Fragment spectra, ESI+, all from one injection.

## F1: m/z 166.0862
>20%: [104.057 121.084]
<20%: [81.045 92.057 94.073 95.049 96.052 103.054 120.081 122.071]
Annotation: Composition C9H12NO2+; not identified further. Some main peaks are unassigned, so the spectrum may be mixed. Observed at 10.7 min.

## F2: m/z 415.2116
>20%: [119.085 [C9H11+]]
<20%: [91.054 [C7H7+] 357.147]
Annotation: Composition C24H31O6+; not identified further. Observed at 10.5 min.
Ranked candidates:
  Schizandrin, COc1cc2c(c(OC)c1OC)-c1c(cc(OC)c(OC)c1OC)CC(C)(O)C(C)C2 as [M+H-H2O]+, p=30%
  CCc1ccc(C2OC3COC(c4ccc(CC)cc4)OC3C(C(O)CO)O2)cc1 as [M+H]+, p=4%
  not listed, p=66%

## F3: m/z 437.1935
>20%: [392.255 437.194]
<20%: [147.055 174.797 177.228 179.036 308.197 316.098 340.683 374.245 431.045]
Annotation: Composition C24H30NaO6+; not identified further. A better scan would help confirm this. Observed at 10.4 min.

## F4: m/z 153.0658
>20%: [92.049 [C6H6N+] 153.066 [C7H9N2O2+ precursor]]
<20%: [53.039 [C4H5+] 67.042 78.034 [C5H4N+] 80.049 [C5H6N+] 84.044 [C4H6NO+] 95.013 [C5H3O2+] 96.044 [C5H6NO+] 108.044 [C6H6NO+] 110.060 [C6H8NO+] 118.944 126.055 [C6H8NO2+]]
Annotation: [M+H]+ of C7H8N2O2, probably N1-Methyl-4-pyridone-3-carboxamide, Cn1ccc(=O)c(C(N)=O)c1. Likely class: Pyridines and derivatives. Observed at 10.8 min.
Ranked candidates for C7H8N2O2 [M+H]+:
  N1-Methyl-4-pyridone-3-carboxamide, Cn1ccc(=O)c(C(N)=O)c1, p=77%
  N1-Methyl-2-pyridone-5-carboxamide, Cn1cc(C(N)=O)ccc1=O, p=19%
  not listed, p=4%

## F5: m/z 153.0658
>20%: [92.049 [C6H6N+] 153.066 [C7H9N2O2+ precursor]]
<20%: [53.039 [C4H5+] 80.049 [C5H6N+] 84.044 [C4H6NO+] 84.081 95.013 [C5H3O2+] 96.044 [C5H6NO+] 108.044 [C6H6NO+] 110.060 [C6H8NO+] 126.055 [C6H8NO2+] 135.055 [C7H7N2O+] 135.092 136.039 [C7H6NO2+]]
Annotation: [M+H]+ of C7H8N2O2, probably N1-Methyl-4-pyridone-3-carboxamide, Cn1ccc(=O)c(C(N)=O)c1. Observed at 10.7 min.
Ranked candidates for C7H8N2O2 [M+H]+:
  N1-Methyl-4-pyridone-3-carboxamide, Cn1ccc(=O)c(C(N)=O)c1, p=75%
  N1-Methyl-2-pyridone-5-carboxamide, Cn1cc(C(N)=O)ccc1=O, p=19%
  not listed, p=6%

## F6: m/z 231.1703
>20%: [72.081 [C4H10N+] 86.096 [C5H12N+]]
<20%: [55.054 [C4H7+] 69.070 [C5H9+] 126.091]
Annotation: Tentatively H-Ile-Val-OH, CCC(C)C(N)C(=O)NC(C(=O)O)C(C)C or a related isomer (C11H22N2O3, [M+H]+). Likely class: Carboxylic acids and derivatives. Observed at 10.5 min.
Ranked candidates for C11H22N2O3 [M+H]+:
  H-Ile-Val-OH, CCC(C)C(N)C(=O)NC(C(=O)O)C(C)C, p=29%
  Leucylvaline, CC(C)CC(N)C(=O)NC(C(=O)O)C(C)C, p=6%
  not listed, p=65%

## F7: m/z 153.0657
>20%: [92.049 [C6H6N+] 153.066 [C7H9N2O2+ precursor]]
<20%: [52.005 53.039 [C4H5+] 78.034 [C5H4N+] 80.049 [C5H6N+] 84.044 [C4H6NO+] 91.975 95.060 [C5H7N2+] 96.044 [C5H6NO+] 108.044 [C6H6NO+] 110.060 [C6H8NO+] 126.055 [C6H8NO2+] 136.040 [C7H6NO2+]]
Annotation: [M+H]+ of C7H8N2O2, probably N1-Methyl-4-pyridone-3-carboxamide, Cn1ccc(=O)c(C(N)=O)c1. Observed at 10.5 min.
Ranked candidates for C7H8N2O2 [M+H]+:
  N1-Methyl-4-pyridone-3-carboxamide, Cn1ccc(=O)c(C(N)=O)c1, p=76%
  N1-Methyl-2-pyridone-5-carboxamide, Cn1cc(C(N)=O)ccc1=O, p=19%
  not listed, p=5%

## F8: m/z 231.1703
>20%: [72.081 [C4H10N+] 86.096 [C5H12N+]]
<20%: [55.054 [C4H7+] 69.070 [C5H9+] 180.886 231.170 [C11H23N2O3+ precursor]]
Annotation: Tentatively H-Ile-Val-OH, CCC(C)C(N)C(=O)NC(C(=O)O)C(C)C or a related isomer (C11H22N2O3, [M+H]+). Observed at 10.2 min.
Ranked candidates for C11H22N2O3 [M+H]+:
  H-Ile-Val-OH, CCC(C)C(N)C(=O)NC(C(=O)O)C(C)C, p=29%
  Leucylvaline, CC(C)CC(N)C(=O)NC(C(=O)O)C(C)C, p=6%
  not listed, p=65%

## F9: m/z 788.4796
>20%: [89.059 [C4H9O2+] 97.088 105.070 [C8H9+] 133.086 [C6H13O3+] 184.950 228.236 269.153 [C18H21O2+] 275.202 335.942 362.296 [C27H38+•] 671.482 707.289 771.451 [C40H67O14+] 788.478 [C40H70NO14+ precursor]]
Annotation: Tentative composition C40H70NO14+. A better scan would help confirm this. Observed at 10.1 min.

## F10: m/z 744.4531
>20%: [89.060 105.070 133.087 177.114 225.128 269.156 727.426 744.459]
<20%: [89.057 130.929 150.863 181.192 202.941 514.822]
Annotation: Tentative composition C38H66NO13+. A better scan would help confirm this. Observed at 10.1 min.

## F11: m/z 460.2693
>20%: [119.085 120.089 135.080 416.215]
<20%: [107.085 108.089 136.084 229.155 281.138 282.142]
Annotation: By mass alone: 135.080 C9H11O+, 119.085 C9H11+, 107.085 C8H11+. Observed at 10.0 min.

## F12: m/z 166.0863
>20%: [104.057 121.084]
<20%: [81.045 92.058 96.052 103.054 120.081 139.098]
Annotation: Composition C9H12NO2+; not identified further. Some main peaks are unassigned, so the spectrum may be mixed. Observed at 10.6 min.

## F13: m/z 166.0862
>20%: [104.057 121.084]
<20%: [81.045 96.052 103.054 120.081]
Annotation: Composition C9H12NO2+; not identified further. Some main peaks are unassigned, so the spectrum may be mixed. Observed at 11.0 min.

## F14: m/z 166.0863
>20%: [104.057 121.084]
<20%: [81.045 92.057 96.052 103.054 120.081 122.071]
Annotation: Composition C9H12NO2+; not identified further. Some main peaks are unassigned, so the spectrum may be mixed. Observed at 10.6 min.

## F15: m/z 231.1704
>20%: [72.081 [C4H10N+] 86.096 [C5H12N+]]
<20%: [55.054 [C4H7+] 69.070 [C5H9+] 84.081 [C5H10N+] 115.877]
Annotation: Tentatively H-Ile-Val-OH, CCC(C)C(N)C(=O)NC(C(=O)O)C(C)C or a related isomer (C11H22N2O3, [M+H]+). Observed at 10.6 min.
Ranked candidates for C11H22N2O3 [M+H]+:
  H-Ile-Val-OH, CCC(C)C(N)C(=O)NC(C(=O)O)C(C)C, p=29%
  Leucylvaline, CC(C)CC(N)C(=O)NC(C(=O)O)C(C)C, p=6%
  not listed, p=65%

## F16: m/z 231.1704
>20%: [72.081 [C4H10N+] 86.096 [C5H12N+]]
<20%: [55.054 [C4H7+] 69.070 [C5H9+] 113.943]
Annotation: Tentatively ValylIsoleucine, CCC(C)C(NC(=O)C(N)C(C)C)C(=O)O or a related isomer (C11H22N2O3, [M+H]+). Observed at 10.7 min.

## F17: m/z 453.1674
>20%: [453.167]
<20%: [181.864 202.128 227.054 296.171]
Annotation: Tentative composition C24H30KO6+. This ion alone may not settle the call. Observed at 10.7 min.

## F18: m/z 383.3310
>20%: [383.331 [C27H43O+ precursor]]
<20%: [69.051 81.070 [C6H9+] 85.889 95.085 [C7H11+] 96.101 97.101 [C7H13+] 151.155 215.262 343.878]
Annotation: Tentative composition C27H43O+. Observed at 10.7 min.
Ranked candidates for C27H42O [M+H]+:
  3,5-cholestadien-7-one, CC(C)CCCC(C)C1CCC2C3C(=O)C=C4C=CCCC4(C)C3CCC12C, p=46%
  not listed, p=54%

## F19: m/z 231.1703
>20%: [72.081 [C4H10N+] 86.096 [C5H12N+]]
<20%: [55.054 [C4H7+] 69.070 [C5H9+] 84.081 231.170 [C11H23N2O3+ precursor]]
Annotation: Tentatively H-Ile-Val-OH, CCC(C)C(N)C(=O)NC(C(=O)O)C(C)C or a related isomer (C11H22N2O3, [M+H]+). Observed at 10.7 min.
Ranked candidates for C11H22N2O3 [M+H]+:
  H-Ile-Val-OH, CCC(C)C(N)C(=O)NC(C(=O)O)C(C)C, p=29%
  Leucylvaline, CC(C)CC(N)C(=O)NC(C(=O)O)C(C)C, p=6%
  not listed, p=65%

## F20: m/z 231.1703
>20%: [72.081 [C4H10N+] 86.096 [C5H12N+]]
<20%: [55.054 [C4H7+] 69.070 [C5H9+] 84.081 126.923 181.931 192.214 231.171 [C11H23N2O3+ precursor]]
Annotation: Tentatively H-Ile-Val-OH, CCC(C)C(N)C(=O)NC(C(=O)O)C(C)C or a related isomer (C11H22N2O3, [M+H]+). Observed at 11.0 min.
Ranked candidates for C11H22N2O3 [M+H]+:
  H-Ile-Val-OH, CCC(C)C(N)C(=O)NC(C(=O)O)C(C)C, p=28%
  Leucylvaline, CC(C)CC(N)C(=O)NC(C(=O)O)C(C)C, p=6%
  not listed, p=66%

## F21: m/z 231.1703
>20%: [72.081 [C4H10N+] 86.096 [C5H12N+]]
<20%: [55.054 [C4H7+] 57.057 69.070 [C5H9+]]
Annotation: Tentatively H-Ile-Val-OH, CCC(C)C(N)C(=O)NC(C(=O)O)C(C)C or a related isomer (C11H22N2O3, [M+H]+). Observed at 10.9 min.
Ranked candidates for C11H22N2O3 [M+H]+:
  H-Ile-Val-OH, CCC(C)C(N)C(=O)NC(C(=O)O)C(C)C, p=29%
  Leucylvaline, CC(C)CC(N)C(=O)NC(C(=O)O)C(C)C, p=6%
  not listed, p=65%

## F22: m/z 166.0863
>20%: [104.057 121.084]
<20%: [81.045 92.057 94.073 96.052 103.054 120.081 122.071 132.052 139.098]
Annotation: Composition C9H12NO2+; not identified further. Some main peaks are unassigned, so the spectrum may be mixed. Observed at 10.3 min.

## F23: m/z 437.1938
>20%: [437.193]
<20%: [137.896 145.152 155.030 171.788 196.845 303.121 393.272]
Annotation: Composition C24H30NaO6+; not identified further. A better scan would help confirm this. Observed at 10.5 min.

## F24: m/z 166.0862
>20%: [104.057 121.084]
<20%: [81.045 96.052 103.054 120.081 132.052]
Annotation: Composition C9H12NO2+; not identified further. Some main peaks are unassigned, so the spectrum may be mixed. Observed at 10.5 min.

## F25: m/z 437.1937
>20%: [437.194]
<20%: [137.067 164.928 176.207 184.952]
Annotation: Composition C24H30NaO6+; not identified further. This ion alone may not settle the call. Observed at 10.1 min.

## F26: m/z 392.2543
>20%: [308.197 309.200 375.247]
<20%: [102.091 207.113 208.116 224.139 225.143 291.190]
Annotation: Composition C21H34N3O4+; not identified further. A better scan would help confirm this. Some main peaks are unassigned, so the spectrum may be mixed. Observed at 10.4 min.

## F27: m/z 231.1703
>20%: [72.081 [C4H10N+] 86.096 [C5H12N+]]
<20%: [55.054 [C4H7+] 69.070 [C5H9+] 84.081 [C5H10N+] 155.869]
Annotation: Tentatively H-Ile-Val-OH, CCC(C)C(N)C(=O)NC(C(=O)O)C(C)C or a related isomer (C11H22N2O3, [M+H]+). Likely class: Carboxylic acids and derivatives. Observed at 10.9 min.
Ranked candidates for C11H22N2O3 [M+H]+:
  H-Ile-Val-OH, CCC(C)C(N)C(=O)NC(C(=O)O)C(C)C, p=29%
  Leucylvaline, CC(C)CC(N)C(=O)NC(C(=O)O)C(C)C, p=6%
  not listed, p=65%

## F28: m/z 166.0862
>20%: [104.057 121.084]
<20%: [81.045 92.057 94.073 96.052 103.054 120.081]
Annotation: Composition C9H12NO2+; not identified further. Some main peaks are unassigned, so the spectrum may be mixed. Observed at 10.9 min.

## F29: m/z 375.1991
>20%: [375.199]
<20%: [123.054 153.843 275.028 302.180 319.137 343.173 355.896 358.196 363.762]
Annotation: Mass differences fit CH4O to 343.173, C4H8 to 319.137. Observed at 9.9 min.

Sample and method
Organism or sample type: Bifidobacterium longum
MS platform: Orbitrap Fusion Lumos
Study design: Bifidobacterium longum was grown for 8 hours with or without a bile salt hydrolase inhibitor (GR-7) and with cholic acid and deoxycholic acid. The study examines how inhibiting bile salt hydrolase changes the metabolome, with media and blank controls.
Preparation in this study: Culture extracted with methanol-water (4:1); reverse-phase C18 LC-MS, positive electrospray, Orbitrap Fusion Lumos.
Extract: methanol-water (4:1)
Method: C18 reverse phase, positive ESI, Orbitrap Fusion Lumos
Treatment: GR-7 (bile salt hydrolase inhibitor) with cholic acid and deoxycholic acid
Material: culture
Time: 8 hours
Data set: Bile salt hydrolase Inhibitor (GR-7) and Cholic acid (CA)/Deoxycholic Acid (DCA) treated Bifidobacterium Samples
Accession: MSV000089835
